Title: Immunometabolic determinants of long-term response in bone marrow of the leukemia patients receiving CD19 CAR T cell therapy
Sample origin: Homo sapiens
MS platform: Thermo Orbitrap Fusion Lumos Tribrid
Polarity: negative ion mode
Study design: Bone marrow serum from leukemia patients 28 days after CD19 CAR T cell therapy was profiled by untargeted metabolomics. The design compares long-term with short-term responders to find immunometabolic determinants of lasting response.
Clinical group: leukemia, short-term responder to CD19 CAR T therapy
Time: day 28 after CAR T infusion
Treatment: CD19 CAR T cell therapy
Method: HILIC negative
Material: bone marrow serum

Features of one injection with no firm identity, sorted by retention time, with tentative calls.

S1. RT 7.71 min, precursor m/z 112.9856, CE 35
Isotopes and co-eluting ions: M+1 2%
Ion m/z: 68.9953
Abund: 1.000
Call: [M-H]- of C2HF3O2; a weak lead is Trifluoroacetic acid, O=C(O)C(F)(F)F or something close to it. Confidence 0.52.
Chance of each structure for C2HF3O2 [M-H]-: Trifluoroacetic acid, O=C(O)C(F)(F)F: 0.49; something else: 0.51
Assigned peaks: m/z 68.9953 CF3- loss of CO2

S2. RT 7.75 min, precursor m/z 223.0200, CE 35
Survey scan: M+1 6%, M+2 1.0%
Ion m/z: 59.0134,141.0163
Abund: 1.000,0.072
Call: Likely salt cluster ion: C6H9O6Na2-. Confidence 0.97.

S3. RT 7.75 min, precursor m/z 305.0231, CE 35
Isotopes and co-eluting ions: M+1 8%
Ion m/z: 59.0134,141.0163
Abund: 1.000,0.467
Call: Likely salt cluster ion: C8H12O8Na3-. Confidence 0.97.

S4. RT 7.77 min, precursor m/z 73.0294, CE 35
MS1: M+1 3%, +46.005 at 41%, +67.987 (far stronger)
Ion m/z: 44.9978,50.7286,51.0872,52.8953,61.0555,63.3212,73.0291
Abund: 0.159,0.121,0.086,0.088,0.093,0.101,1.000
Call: Composition C3H5O2-; not identified further.

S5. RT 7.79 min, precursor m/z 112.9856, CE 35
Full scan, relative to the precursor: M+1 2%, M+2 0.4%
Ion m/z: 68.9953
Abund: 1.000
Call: [M-H]- of C2HF3O2; a weak lead is Trifluoroacetic acid, O=C(O)C(F)(F)F or something close to it. Confidence 0.52.
Chance of each structure for C2HF3O2 [M-H]-: Trifluoroacetic acid, O=C(O)C(F)(F)F: 0.49; something else: 0.51
Assigned peaks: m/z 68.9953 CF3- loss of CO2

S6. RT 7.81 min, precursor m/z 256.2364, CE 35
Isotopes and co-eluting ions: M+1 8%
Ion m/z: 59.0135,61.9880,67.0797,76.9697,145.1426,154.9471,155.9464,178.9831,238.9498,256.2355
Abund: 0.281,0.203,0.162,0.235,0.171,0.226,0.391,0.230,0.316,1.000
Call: Composition C16H31O2-; not identified further. The selected precursor is its M+1 isotope peak.

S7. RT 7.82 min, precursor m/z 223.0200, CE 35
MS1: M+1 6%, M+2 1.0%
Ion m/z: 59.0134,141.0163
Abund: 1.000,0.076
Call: Likely salt cluster ion: C6H9O6Na2-. Confidence 0.97.

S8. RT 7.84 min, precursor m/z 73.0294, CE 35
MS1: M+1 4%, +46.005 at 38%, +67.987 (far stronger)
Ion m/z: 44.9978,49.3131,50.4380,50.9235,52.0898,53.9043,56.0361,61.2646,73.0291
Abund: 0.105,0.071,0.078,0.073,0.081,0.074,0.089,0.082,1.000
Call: Composition C3H5O2-; not identified further.

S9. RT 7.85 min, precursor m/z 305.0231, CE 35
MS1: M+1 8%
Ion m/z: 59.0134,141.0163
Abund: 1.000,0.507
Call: Likely salt cluster ion: C8H12O8Na3-. Confidence 0.97.

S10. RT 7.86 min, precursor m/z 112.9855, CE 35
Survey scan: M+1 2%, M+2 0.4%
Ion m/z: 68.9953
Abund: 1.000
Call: [M-H]- of C2HF3O2; a weak lead is Trifluoroacetic acid, O=C(O)C(F)(F)F or something close to it. Likely class: Carboxylic acids and derivatives. Confidence 0.52.
Chance of each structure for C2HF3O2 [M-H]-: Trifluoroacetic acid, O=C(O)C(F)(F)F: 0.49; something else: 0.51
Assigned peaks: m/z 68.9953 CF3- loss of CO2

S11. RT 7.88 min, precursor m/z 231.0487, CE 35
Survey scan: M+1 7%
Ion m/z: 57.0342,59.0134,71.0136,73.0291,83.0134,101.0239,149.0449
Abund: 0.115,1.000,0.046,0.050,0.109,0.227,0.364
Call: Small ions: 149.0449 C5H9O5-, 101.0239 C4H5O3-, 83.0134 C4H3O2-, 73.0291 C3H5O2-, 59.0134 C2H3O2-, 57.0342 C3H5O-.

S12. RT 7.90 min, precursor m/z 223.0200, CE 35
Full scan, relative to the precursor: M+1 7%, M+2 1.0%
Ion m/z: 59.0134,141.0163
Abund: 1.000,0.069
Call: Likely salt cluster ion: C6H9O6Na2-. Confidence 0.97.

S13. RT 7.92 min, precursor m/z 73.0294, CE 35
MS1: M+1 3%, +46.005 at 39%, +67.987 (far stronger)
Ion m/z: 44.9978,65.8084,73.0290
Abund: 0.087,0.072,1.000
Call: Composition C3H5O2-; not identified further. This scan alone may not settle the call. Confidence 0.98.
Chance of each structure for C3H6O2 [M-H]-: propionate, CCC(=O)O: 0.10; Hydroxyacetone, CC(=O)CO: 0.04; Methyl acetate, COC(C)=O: 0.03; something else: 0.83
Assigned peaks: m/z 73.0290 C3H5O2- precursor; m/z 44.9978 CHO2- loss of C2H4

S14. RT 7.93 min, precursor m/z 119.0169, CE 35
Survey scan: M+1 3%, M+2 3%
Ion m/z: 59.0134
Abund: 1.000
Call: Best ion formula, uncertain: C4H7O2S-. This ion alone may not settle the call. Confidence 0.85.
Assigned peaks: m/z 59.0134 C2H3O2- loss of C2H4S

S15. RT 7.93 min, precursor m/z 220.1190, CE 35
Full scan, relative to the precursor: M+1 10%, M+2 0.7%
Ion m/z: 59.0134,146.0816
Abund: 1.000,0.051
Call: Likely Carnitine, C[N+](C)(C)CC(O)CC(=O)O (C7H15NO3, [M+CH3COO]-). Confidence 0.75.
Chance of each structure for C7H16NO3 [M+CH3COO]-: Carnitine, C[N+](C)(C)CC(O)CC(=O)O: 0.75; something else: 0.25
Assigned peaks: m/z 146.0816 C6H12NO3- loss of C3H6O2; m/z 59.0134 C2H3O2- acetate or sugar cross-ring ion

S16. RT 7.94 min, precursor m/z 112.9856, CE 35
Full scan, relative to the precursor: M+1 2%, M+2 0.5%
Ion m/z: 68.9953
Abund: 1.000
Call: [M-H]- of C2HF3O2; a weak lead is Trifluoroacetic acid, O=C(O)C(F)(F)F or something close to it. Likely class: Carboxylic acids and derivatives. Confidence 0.52.
Chance of each structure for C2HF3O2 [M-H]-: Trifluoroacetic acid, O=C(O)C(F)(F)F: 0.49; something else: 0.51
Assigned peaks: m/z 68.9953 CF3- loss of CO2

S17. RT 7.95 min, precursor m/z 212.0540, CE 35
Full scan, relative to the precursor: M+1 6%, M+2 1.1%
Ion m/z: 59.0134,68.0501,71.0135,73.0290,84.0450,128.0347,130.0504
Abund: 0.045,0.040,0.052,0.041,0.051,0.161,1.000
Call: Small ions: 130.0504 C5H8NO3-, 128.0347 C5H6NO3-, 84.0450 C4H6NO-, 71.0135 C3H3O2-.

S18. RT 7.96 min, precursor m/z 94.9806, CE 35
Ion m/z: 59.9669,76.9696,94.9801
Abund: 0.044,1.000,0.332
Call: Reads as inorganic or metal-containing ion. This scan alone may not settle the call. Confidence 0.78.

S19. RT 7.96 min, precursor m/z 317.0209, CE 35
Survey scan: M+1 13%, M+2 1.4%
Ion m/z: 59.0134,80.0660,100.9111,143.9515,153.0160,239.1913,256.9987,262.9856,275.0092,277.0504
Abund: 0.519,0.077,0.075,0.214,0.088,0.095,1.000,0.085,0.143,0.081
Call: Neutral losses: C2H2O to 275.0092, C2H4O2 to 256.9987. Tentative formulas, best first: C9H11N4O5P2-, score 0.55. Top candidate: [M-H]- of C9H12N4O5P2. Under C9H11N4O5P2-: fragments: 275.0092 C7H9N4O4P2-, 256.9987 C7H7N4O3P2-, 59.0134 C2H3O2-.
